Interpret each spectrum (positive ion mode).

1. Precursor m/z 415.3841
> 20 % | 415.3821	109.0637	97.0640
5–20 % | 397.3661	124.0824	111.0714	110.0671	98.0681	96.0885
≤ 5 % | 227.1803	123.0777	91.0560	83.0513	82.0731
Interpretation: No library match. Formula: undetermined. It comes off at 649 s.

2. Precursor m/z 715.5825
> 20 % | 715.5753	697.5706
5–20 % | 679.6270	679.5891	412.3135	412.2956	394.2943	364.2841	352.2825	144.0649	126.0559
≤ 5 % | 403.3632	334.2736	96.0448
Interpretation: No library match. Formula: undetermined. Precursor loses H2O to 697.5706. Small ions: 126.0559 C6H8NO2+. It comes off at 650 s.

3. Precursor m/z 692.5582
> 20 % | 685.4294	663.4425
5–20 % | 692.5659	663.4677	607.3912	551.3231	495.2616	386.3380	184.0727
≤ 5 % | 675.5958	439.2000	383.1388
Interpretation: Best ion formula, uncertain: C38H79NO7P+. Much of the strong signal is not assigned to this ion. It comes off at 653 s.

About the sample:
Source given for the study: unidentified soil organisms
Instrument: TripleTOF 5600
Study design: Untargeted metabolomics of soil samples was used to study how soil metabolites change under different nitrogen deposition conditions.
Method: positive mode, TripleTOF 5600
Material: soil
Project: Nitrogen deposition soil samples
Accession: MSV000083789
